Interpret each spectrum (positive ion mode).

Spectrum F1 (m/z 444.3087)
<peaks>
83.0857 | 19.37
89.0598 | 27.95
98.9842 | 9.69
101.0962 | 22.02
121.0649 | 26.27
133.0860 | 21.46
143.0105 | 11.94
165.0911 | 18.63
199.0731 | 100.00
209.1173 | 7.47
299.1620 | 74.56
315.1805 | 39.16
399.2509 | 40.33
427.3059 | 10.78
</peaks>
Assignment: Tentative composition C20H47NO7P+. A better scan would help confirm this. (p = 0.83). Retention time: 10.6 min.
Assigned peaks: 83.0857 C6H11+; 89.0598 C4H9O2+; 98.9842 H4O4P+; 101.0962 C6H13O+; 121.0649 C8H9O+; 133.0860 C6H13O3+; 143.0105 C2H8O5P+; 165.0911 C10H13O2+; 199.0731 C6H16O5P+; 209.1173 C12H17O3+; 299.1620 C12H28O6P+; 399.2509 C18H40O7P+

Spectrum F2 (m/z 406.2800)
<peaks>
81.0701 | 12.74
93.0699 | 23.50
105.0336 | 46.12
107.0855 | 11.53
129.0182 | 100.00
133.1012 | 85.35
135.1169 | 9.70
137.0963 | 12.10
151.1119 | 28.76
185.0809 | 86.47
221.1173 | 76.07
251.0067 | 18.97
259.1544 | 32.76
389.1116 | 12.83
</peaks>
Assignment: [M+NH4]+ of C20H36O7; a weak lead is CCCCCCOC(=O)C(O)(CC(=O)OCCCC)CC(=O)OCCCC or something close to it. A better scan would help confirm this. (p = 0.52). Retention time: 10.6 min.
Assigned peaks: 81.0701 C6H9+; 93.0699 C7H9+; 105.0336 C7H5O+; 107.0855 C8H11+; 129.0182 C5H5O4+; 133.1012 C10H13+; 135.1169 C10H15+; 137.0963 C9H13O+; 151.1119 C10H15O+; 185.0809 C9H13O4+; 221.1173 C13H17O3+; 259.1544 C13H23O5+
Structure candidates for C20H36O7 [M+NH4]+, most likely first: CCCCCCOC(=O)C(O)(CC(=O)OCCCC)CC(=O)OCCCC 0.22; CCCCCCOC(=O)CC(O)(CC(=O)OCCCC)C(=O)OCCCC (in silico) 0.09; something else 0.69

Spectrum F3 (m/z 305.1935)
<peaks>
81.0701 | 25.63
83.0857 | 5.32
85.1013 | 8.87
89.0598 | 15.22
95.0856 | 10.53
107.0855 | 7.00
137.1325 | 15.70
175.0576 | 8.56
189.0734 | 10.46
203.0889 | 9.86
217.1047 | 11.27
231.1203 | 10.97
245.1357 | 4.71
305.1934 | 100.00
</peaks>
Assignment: By mass alone: 137.1325 C10H17+, 107.0855 C8H11+, 95.0856 C7H11+, 89.0598 C4H9O2+, 85.1013 C6H13+, 83.0857 C6H11+, 81.0701 C6H9+. Possible markers: 89.0598 (polyethylene glycol unit). Retention time: 10.7 min.

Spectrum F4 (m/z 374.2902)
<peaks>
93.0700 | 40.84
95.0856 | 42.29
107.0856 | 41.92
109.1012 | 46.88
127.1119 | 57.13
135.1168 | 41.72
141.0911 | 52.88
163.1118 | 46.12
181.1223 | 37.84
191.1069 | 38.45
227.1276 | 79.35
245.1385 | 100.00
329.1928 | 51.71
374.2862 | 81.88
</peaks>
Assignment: Formula candidates: C20H40NO5+ (84% of fragment height). Assuming C20H40NO5+: fragments: 245.1385 C12H21O5+, 191.1069 C12H15O2+, 181.1223 C11H17O2+, 163.1118 C11H15O+, 141.0911 C8H13O2+, 135.1168 C10H15+, 127.1119 C8H15O+, 109.1012 C8H13+, 107.0856 C8H11+, 95.0856 C7H11+, 93.0700 C7H9+. Retention time: 10.7 min.

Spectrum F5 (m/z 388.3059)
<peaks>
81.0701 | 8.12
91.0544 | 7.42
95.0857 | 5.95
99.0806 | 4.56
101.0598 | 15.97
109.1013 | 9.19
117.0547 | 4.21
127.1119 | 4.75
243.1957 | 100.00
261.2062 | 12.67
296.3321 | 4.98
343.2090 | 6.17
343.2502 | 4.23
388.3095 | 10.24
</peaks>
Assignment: Tentative composition C21H42NO5+. (p = 0.75). Retention time: 10.7 min.
Assigned peaks: 81.0701 C6H9+; 91.0544 C7H7+; 95.0857 C7H11+; 99.0806 C6H11O+; 101.0598 C5H9O2+; 109.1013 C8H13+; 117.0547 C5H9O3+; 127.1119 C8H15O+; 243.1957 C14H27O3+; 261.2062 C14H29O4+; 388.3095 C21H42NO5+ precursor

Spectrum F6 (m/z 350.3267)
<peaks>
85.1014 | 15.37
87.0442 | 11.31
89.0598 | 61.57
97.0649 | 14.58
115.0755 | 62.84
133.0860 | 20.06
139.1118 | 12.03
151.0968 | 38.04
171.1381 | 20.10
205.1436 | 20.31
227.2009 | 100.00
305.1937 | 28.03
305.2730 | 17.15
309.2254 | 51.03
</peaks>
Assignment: Tentative composition C19H44NO4+. (p = 0.65). Retention time: 10.7 min.
Assigned peaks: 85.1014 C6H13+; 87.0442 C4H7O2+; 97.0649 C6H9O+; 115.0755 C6H11O2+; 139.1118 C9H15O+; 151.0968 C6H15O4+; 171.1381 C10H19O2+

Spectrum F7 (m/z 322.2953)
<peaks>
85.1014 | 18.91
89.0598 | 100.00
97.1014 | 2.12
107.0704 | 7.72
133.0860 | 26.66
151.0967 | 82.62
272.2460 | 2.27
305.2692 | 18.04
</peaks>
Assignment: [M+NH4]+ of C17H36O4; a weak lead is 2-[2-(2-undecoxyethoxy)ethoxy]ethanol, CCCCCCCCCCCOCCOCCOCCO or something close to it. (p = 0.69). Retention time: 10.8 min.
Assigned peaks: 85.1014 C6H13+; 107.0704 C4H11O3+; 151.0967 C6H15O4+; 305.2692 C17H37O4+
Structure candidates for C17H36O4 [M+NH4]+, most likely first: 2-[2-(2-undecoxyethoxy)ethoxy]ethanol, CCCCCCCCCCCOCCOCCOCCO 0.69; 2-[2-[2-(9-methyldecoxy)ethoxy]ethoxy]ethanol, CC(C)CCCCCCCCOCCOCCOCCO 0.07; something else 0.24

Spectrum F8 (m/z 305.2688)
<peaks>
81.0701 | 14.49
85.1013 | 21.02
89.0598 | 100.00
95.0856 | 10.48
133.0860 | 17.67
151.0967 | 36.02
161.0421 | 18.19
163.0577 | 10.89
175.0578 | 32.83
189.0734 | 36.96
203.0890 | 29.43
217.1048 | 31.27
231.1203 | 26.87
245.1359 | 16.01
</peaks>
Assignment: Ion C17H37O4+, likely [M+H]+ of C17H36O4; structure open. Retention time: 10.8 min.

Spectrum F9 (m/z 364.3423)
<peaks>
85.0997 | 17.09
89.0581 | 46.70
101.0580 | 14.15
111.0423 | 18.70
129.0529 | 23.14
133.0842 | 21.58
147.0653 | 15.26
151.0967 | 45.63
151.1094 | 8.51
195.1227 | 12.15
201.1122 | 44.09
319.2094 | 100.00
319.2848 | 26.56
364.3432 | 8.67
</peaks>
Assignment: Tentative composition C20H46NO4+. A better scan would help confirm this. Much of the strong signal is not assigned to this ion. Retention time: 10.8 min.

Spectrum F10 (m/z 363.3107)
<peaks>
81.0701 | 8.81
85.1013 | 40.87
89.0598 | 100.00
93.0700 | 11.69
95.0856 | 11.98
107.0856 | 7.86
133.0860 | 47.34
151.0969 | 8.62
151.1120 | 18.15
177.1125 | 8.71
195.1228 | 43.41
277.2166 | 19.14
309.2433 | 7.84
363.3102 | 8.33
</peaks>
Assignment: [M+H]+ of C20H42O5; a weak lead is 3,6,9,12-Tetraoxatetracosan-1-ol, CCCCCCCCCCCCOCCOCCOCCOCCO or something close to it. (p = 0.57). Retention time: 10.8 min.
Assigned peaks: 81.0701 C6H9+; 85.1013 C6H13+; 93.0700 C7H9+; 95.0856 C7H11+; 107.0856 C8H11+; 151.0969 C6H15O4+; 151.1120 C10H15O+; 195.1228 C8H19O5+; 363.3102 C20H43O5+ precursor
Structure candidates for C20H42O5 [M+H]+, most likely first: 3,6,9,12-Tetraoxatetracosan-1-ol, CCCCCCCCCCCCOCCOCCOCCOCCO 0.30; 2-[2-[2-[2-(3-methylundecoxy)ethoxy]ethoxy]ethoxy]ethanol, CCCCCCCCC(C)CCOCCOCCOCCOCCO 0.03; something else 0.67

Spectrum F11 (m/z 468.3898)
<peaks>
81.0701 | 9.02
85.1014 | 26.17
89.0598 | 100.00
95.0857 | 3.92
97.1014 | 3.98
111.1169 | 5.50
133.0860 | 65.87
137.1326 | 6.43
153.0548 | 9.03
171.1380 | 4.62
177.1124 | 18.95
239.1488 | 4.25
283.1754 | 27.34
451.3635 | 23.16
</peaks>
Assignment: Ion C24H54NO7+, likely [M+NH4]+ of C24H50O7; structure open. (p = 0.80). Retention time: 10.8 min.
Assigned peaks: 81.0701 C6H9+; 85.1014 C6H13+; 111.1169 C8H15+; 137.1326 C10H17+; 153.0548 C8H9O3+; 171.1380 C10H19O2+; 239.1488 C10H23O6+; 283.1754 C12H27O7+; 451.3635 C24H51O7+
Structure candidates for C24H50O7 [M+NH4]+, most likely first: Hexaethylene glycol monododecyl ether, CCCCCCCCCCCCOCCOCCOCCOCCOCCOCCO 0.38; CCCCCCCCCCC(C)OCCOCCOCCOCCOCCOCCO (in silico) 0.05; something else 0.57

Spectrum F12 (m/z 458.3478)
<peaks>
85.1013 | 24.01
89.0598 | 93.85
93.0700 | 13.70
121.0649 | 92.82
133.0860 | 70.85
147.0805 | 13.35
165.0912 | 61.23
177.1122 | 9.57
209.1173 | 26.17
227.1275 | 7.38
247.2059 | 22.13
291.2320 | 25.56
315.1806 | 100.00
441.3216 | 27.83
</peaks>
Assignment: [M+NH4]+ of C25H44O6; a weak lead is CCCCCCCCCc1ccc(OCCOCCOCCOCCOCCO)cc1 or something close to it. Likely class: Benzene and substituted derivatives. (p = 0.51). Retention time: 10.8 min.
Assigned peaks: 85.1013 C6H13+; 93.0700 C7H9+; 121.0649 C8H9O+; 147.0805 C10H11O+; 165.0912 C10H13O2+; 209.1173 C12H17O3+; 227.1275 C12H19O4+; 247.2059 C17H27O+; 315.1806 C16H27O6+; 441.3216 C25H45O6+
Structure candidates for C25H44O6 [M+NH4]+, most likely first: CCCCCCC(C)(C)c1ccc(OCCOCCOCCOCCOCCO)cc1 0.28; CCCCCCCCCc1ccc(OCCOCCOCCOCCOCCO)cc1 0.14; something else 0.58

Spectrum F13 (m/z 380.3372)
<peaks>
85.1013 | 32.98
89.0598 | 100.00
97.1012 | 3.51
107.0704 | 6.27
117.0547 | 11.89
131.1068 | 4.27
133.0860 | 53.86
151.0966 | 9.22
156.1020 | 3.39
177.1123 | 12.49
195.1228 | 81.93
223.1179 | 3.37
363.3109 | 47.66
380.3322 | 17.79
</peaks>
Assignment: [M+NH4]+ of C20H42O5; probably 3,6,9,12-Tetraoxatetracosan-1-ol, CCCCCCCCCCCCOCCOCCOCCOCCO or a near isomer. Likely class: Organooxygen compounds. (p = 0.82). Retention time: 10.8 min.
Assigned peaks: 85.1013 C6H13+; 107.0704 C4H11O3+; 117.0547 C5H9O3+; 131.1068 C7H15O2+; 151.0966 C6H15O4+; 195.1228 C8H19O5+; 363.3109 C20H43O5+
Structure candidates for C20H42O5 [M+NH4]+, most likely first: 3,6,9,12-Tetraoxatetracosan-1-ol, CCCCCCCCCCCCOCCOCCOCCOCCO 0.82; 2-[2-[2-[2-(3-methylundecoxy)ethoxy]ethoxy]ethoxy]ethanol, CCCCCCCCC(C)CCOCCOCCOCCOCCO 0.06; something else 0.12

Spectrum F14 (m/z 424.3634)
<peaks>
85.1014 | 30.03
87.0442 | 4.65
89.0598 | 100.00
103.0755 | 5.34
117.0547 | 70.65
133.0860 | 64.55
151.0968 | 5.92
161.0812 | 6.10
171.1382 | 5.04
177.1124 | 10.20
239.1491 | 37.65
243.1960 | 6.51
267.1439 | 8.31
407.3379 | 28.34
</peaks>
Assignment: [M+NH4]+ of C22H46O6; probably Laureth-5, CCCCCCCCCCCCOCCOCCOCCOCCOCCO or a near isomer. (p = 0.89). Retention time: 10.8 min.
Assigned peaks: 85.1014 C6H13+; 87.0442 C4H7O2+; 103.0755 C5H11O2+; 117.0547 C5H9O3+; 151.0968 C6H15O4+; 161.0812 C7H13O4+; 171.1382 C10H19O2+; 239.1491 C10H23O6+; 407.3379 C22H47O6+
Structure candidates for C22H46O6 [M+NH4]+, most likely first: Laureth-5, CCCCCCCCCCCCOCCOCCOCCOCCOCCO 0.47; CCCCCCCC(C)CCCOCCOCCOCCOCCOCCO 0.04; CCCCCCC(C)CCCCOCCOCCOCCOCCOCCO 0.03; something else 0.46

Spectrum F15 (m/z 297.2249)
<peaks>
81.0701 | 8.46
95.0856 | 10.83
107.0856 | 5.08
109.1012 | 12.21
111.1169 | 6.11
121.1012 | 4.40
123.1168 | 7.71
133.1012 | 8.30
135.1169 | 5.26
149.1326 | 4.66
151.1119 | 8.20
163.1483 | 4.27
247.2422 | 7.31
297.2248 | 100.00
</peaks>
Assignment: Tentative composition C18H33OS+. (p = 0.64). Retention time: 10.9 min.
Assigned peaks: 81.0701 C6H9+; 95.0856 C7H11+; 107.0856 C8H11+; 109.1012 C8H13+; 111.1169 C8H15+; 121.1012 C9H13+; 123.1168 C9H15+; 133.1012 C10H13+; 135.1169 C10H15+; 149.1326 C11H17+; 151.1119 C10H15O+; 163.1483 C12H19+; 247.2422 C18H31+; 297.2248 C18H33OS+ precursor

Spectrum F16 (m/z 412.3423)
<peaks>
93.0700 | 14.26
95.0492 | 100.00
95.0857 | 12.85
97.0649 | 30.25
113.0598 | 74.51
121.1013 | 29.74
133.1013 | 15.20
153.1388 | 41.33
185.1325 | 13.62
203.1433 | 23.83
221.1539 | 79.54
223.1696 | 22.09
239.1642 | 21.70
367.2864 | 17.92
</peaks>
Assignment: Ion C24H46NO4+, likely [M+NH4]+ of C24H42O4; structure open. (p = 0.87). Retention time: 10.9 min.
Assigned peaks: 93.0700 C7H9+; 95.0492 C6H7O+; 95.0857 C7H11+; 97.0649 C6H9O+; 113.0598 C6H9O2+; 121.1013 C9H13+; 133.1013 C10H13+; 185.1325 C14H17+; 203.1433 C14H19O+; 221.1539 C14H21O2+; 223.1696 C14H23O2+; 239.1642 C14H23O3+

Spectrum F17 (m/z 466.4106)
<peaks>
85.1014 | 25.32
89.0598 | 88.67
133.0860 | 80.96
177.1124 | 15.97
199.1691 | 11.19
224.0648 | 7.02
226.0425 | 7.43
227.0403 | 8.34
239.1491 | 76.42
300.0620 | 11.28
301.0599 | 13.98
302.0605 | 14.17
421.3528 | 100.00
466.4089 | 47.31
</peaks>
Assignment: [M+NH4]+ of C25H52O6; a weak lead is CCCCCCCCCCCCCCCOCCOCCOCCOCCOCCO or something close to it. (p = 0.52). Retention time: 11.0 min.
Assigned peaks: 85.1014 C6H13+; 199.1691 C12H23O2+; 239.1491 C10H23O6+; 421.3528 C23H49O6+; 466.4089 C25H56NO6+ precursor
Structure candidates for C25H52O6 [M+NH4]+, most likely first: CCCCCCCCCCCCCCCOCCOCCOCCOCCOCCO 0.27; something else 0.73

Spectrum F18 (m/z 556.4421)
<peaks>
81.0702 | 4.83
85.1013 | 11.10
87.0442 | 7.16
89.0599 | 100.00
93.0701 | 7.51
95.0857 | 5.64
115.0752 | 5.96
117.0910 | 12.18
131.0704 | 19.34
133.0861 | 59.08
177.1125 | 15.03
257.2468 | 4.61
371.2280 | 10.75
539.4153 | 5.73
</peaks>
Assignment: [M+NH4]+ of C28H58O9; a weak lead is Octaethylene glycol monododecyl ether, CCCCCCCCCCCCOCCOCCOCCOCCOCCOCCOCCOCCO or something close to it. (p = 0.55). Retention time: 11.0 min.
Assigned peaks: 81.0702 C6H9+; 85.1013 C6H13+; 87.0442 C4H7O2+; 89.0599 C4H9O2+; 93.0701 C7H9+; 95.0857 C7H11+; 115.0752 C6H11O2+; 117.0910 C6H13O2+; 131.0704 C6H11O3+; 133.0861 C6H13O3+; 177.1125 C8H17O4+; 257.2468 C16H33O2+; 371.2280 C16H35O9+; 539.4153 C28H59O9+
Structure candidates for C28H58O9 [M+NH4]+, most likely first: Octaethylene glycol monododecyl ether, CCCCCCCCCCCCOCCOCCOCCOCCOCCOCCOCCOCCO 0.55; something else 0.45

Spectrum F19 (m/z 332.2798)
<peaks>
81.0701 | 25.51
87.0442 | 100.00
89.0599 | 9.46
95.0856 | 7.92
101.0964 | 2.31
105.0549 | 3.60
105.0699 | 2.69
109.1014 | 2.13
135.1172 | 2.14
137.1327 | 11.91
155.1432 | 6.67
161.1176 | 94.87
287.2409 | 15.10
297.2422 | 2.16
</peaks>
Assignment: Ion C18H38NO4+, likely [M+NH4]+ of C18H34O4; structure open. (p = 0.87). Retention time: 11.0 min.
Assigned peaks: 81.0701 C6H9+; 87.0442 C4H7O2+; 95.0856 C7H11+; 137.1327 C10H17+; 155.1432 C10H19O+; 161.1176 C8H17O3+

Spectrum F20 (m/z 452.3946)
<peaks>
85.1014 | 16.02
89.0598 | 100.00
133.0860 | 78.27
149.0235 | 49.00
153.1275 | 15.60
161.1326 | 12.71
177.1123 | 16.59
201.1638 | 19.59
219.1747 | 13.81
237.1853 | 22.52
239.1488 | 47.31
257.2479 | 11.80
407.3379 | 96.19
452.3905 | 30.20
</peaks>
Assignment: [M+NH4]+ of C24H50O6; a weak lead is CCCCCCCCCCCCCCOCCOCCOCCOCCOCCO or something close to it. (p = 0.66). Retention time: 11.0 min.
Assigned peaks: 85.1014 C6H13+; 153.1275 C10H17O+; 161.1326 C12H17+; 201.1638 C15H21+; 219.1747 C15H23O+; 237.1853 C15H25O2+; 239.1488 C10H23O6+; 407.3379 C22H47O6+; 452.3905 C24H54NO6+ precursor
Structure candidates for C24H50O6 [M+NH4]+, most likely first: CCCCCCCCCCCCCCOCCOCCOCCOCCOCCO 0.66; something else 0.34

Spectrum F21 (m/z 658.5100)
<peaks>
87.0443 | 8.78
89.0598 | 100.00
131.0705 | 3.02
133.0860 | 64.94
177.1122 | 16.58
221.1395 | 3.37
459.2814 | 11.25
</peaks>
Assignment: Ion C33H72NO11+, likely [M+NH4]+ of C33H68O11; structure open. (p = 0.78). Retention time: 11.1 min.
Assigned peaks: 87.0443 C4H7O2+; 89.0598 C4H9O2+; 133.0860 C6H13O3+; 177.1122 C8H17O4+; 459.2814 C20H43O11+
Structure candidates for C33H68O11 [M+NH4]+, most likely first: C13-Alcohol-10-ethoxylate, CCCCCCCCCCCCCOCCOCCOCCOCCOCCOCCOCCOCCOCCOCCO 0.23; CCCCCCCCCCCC(C)OCCOCCOCCOCCOCCOCCOCCOCCOCCOCCO 0.20; CC(C)CCCCCCCCCCOCCOCCOCCOCCOCCOCCOCCOCCOCCOCCO 0.05; something else 0.52

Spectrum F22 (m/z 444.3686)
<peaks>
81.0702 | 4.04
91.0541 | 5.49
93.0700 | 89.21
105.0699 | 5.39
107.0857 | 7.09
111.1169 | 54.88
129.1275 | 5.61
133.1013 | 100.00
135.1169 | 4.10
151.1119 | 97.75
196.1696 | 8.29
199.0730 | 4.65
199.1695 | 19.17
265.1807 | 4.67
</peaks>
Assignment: Ion C25H50NO5+, likely [M+NH4]+ of C25H46O5; structure open. A better scan would help confirm this. (p = 0.91). Retention time: 11.1 min.
Assigned peaks: 81.0702 C6H9+; 91.0541 C7H7+; 93.0700 C7H9+; 105.0699 C8H9+; 107.0857 C8H11+; 111.1169 C8H15+; 129.1275 C8H17O+; 133.1013 C10H13+; 135.1169 C10H15+; 151.1119 C10H15O+; 196.1696 C12H22NO+; 199.1695 C12H23O2+

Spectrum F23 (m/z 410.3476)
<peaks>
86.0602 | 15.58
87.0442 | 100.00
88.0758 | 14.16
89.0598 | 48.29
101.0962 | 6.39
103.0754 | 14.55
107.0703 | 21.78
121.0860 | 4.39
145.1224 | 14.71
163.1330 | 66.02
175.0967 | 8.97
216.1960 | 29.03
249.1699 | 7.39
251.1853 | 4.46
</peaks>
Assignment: Composition C21H48NO6+; not identified further. A better scan would help confirm this. (p = 0.97). Retention time: 11.1 min.
Assigned peaks: 87.0442 C4H7O2+; 101.0962 C6H13O+; 103.0754 C5H11O2+; 107.0703 C4H11O3+; 121.0860 C5H13O3+; 145.1224 C8H17O2+; 163.1330 C8H19O3+; 175.0967 C8H15O4+; 216.1960 C12H26NO2+; 251.1853 C12H27O5+

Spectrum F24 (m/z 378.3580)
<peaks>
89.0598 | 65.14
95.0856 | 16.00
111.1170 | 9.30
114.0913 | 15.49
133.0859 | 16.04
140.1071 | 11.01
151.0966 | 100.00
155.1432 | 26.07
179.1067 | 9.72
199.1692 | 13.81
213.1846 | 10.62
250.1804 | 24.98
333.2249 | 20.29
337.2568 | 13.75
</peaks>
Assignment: Ion C21H48NO4+, likely [M+NH4]+ of C21H44O4; structure open. (p = 0.74). Retention time: 11.2 min.
Assigned peaks: 95.0856 C7H11+; 111.1170 C8H15+; 151.0966 C6H15O4+; 155.1432 C10H19O+; 199.1692 C12H23O2+
Structure candidates for C21H44O4 [M+NH4]+, most likely first: 2-[2-(2-pentadecoxyethoxy)ethoxy]ethanol, CCCCCCCCCCCCCCCOCCOCCOCCO 0.48; something else 0.52

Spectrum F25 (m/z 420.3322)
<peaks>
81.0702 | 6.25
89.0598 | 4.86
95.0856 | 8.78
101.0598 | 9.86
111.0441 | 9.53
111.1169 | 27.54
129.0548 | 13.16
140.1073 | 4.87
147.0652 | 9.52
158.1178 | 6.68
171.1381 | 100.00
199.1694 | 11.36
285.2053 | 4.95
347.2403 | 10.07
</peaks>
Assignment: Ion C22H46NO6+, likely [M+NH4]+ of C22H42O6; structure open. (p = 0.83). Retention time: 11.2 min.
Assigned peaks: 81.0702 C6H9+; 95.0856 C7H11+; 101.0598 C5H9O2+; 111.0441 C6H7O2+; 111.1169 C8H15+; 129.0548 C6H9O3+; 147.0652 C6H11O4+; 158.1178 C8H16NO2+; 171.1381 C10H19O2+; 199.1694 C12H23O2+

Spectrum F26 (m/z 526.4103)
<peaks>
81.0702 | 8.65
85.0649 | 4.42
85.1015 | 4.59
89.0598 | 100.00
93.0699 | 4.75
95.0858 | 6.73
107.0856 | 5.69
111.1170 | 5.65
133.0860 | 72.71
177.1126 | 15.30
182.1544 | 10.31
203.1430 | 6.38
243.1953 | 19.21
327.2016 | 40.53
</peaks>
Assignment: Ion C30H56NO6+, likely [M+NH4]+ of C30H52O6; structure open. (p = 0.81). Retention time: 11.2 min.
Assigned peaks: 81.0702 C6H9+; 85.0649 C5H9O+; 85.1015 C6H13+; 93.0699 C7H9+; 95.0858 C7H11+; 107.0856 C8H11+; 111.1170 C8H15+; 182.1544 C11H20NO+; 203.1430 C14H19O+; 243.1953 C14H27O3+

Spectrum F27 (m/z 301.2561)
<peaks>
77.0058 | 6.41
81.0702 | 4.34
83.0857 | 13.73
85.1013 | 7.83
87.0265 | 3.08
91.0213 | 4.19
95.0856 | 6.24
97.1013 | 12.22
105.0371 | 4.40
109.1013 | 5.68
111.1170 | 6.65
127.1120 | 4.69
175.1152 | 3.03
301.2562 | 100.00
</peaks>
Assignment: Ion C18H37OS+, likely [M+H]+ of C18H36OS; structure open. (p = 0.75). Retention time: 11.2 min.
Assigned peaks: 77.0058 C2H5OS+; 81.0702 C6H9+; 83.0857 C6H11+; 85.1013 C6H13+; 87.0265 C4H7S+; 91.0213 C3H7OS+; 95.0856 C7H11+; 97.1013 C7H13+; 105.0371 C4H9OS+; 109.1013 C8H13+; 111.1170 C8H15+; 127.1120 C8H15O+; 175.1152 C9H19OS+; 301.2562 C18H37OS+ precursor

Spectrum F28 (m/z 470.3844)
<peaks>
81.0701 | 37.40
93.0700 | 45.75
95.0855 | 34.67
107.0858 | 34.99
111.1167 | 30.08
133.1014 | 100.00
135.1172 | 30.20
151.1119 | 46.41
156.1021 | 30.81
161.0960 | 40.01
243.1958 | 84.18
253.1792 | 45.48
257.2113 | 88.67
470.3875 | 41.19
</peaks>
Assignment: Tentative composition C27H52NO5+. A better scan would help confirm this. (p = 0.86). Retention time: 11.2 min.
Assigned peaks: 81.0701 C6H9+; 93.0700 C7H9+; 95.0855 C7H11+; 107.0858 C8H11+; 111.1167 C8H15+; 133.1014 C10H13+; 135.1172 C10H15+; 151.1119 C10H15O+; 156.1021 C8H14NO2+; 161.0960 C11H13O+; 243.1958 C14H27O3+; 253.1792 C15H25O3+; 257.2113 C15H29O3+; 470.3875 C27H52NO5+ precursor

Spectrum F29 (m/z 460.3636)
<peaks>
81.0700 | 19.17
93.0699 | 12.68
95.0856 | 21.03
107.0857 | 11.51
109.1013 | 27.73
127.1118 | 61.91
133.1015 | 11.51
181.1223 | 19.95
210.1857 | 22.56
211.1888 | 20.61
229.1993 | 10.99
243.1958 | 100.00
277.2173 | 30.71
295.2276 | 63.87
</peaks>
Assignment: Tentative composition C25H50NO6+. (p = 0.80). Retention time: 11.2 min.
Assigned peaks: 81.0700 C6H9+; 93.0699 C7H9+; 95.0856 C7H11+; 107.0857 C8H11+; 109.1013 C8H13+; 127.1118 C8H15O+; 133.1015 C10H13+; 181.1223 C11H17O2+; 210.1857 C13H24NO+; 243.1958 C14H27O3+

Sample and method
Source given for the study: environmental samples
MS platform: Q Exactive
Preparation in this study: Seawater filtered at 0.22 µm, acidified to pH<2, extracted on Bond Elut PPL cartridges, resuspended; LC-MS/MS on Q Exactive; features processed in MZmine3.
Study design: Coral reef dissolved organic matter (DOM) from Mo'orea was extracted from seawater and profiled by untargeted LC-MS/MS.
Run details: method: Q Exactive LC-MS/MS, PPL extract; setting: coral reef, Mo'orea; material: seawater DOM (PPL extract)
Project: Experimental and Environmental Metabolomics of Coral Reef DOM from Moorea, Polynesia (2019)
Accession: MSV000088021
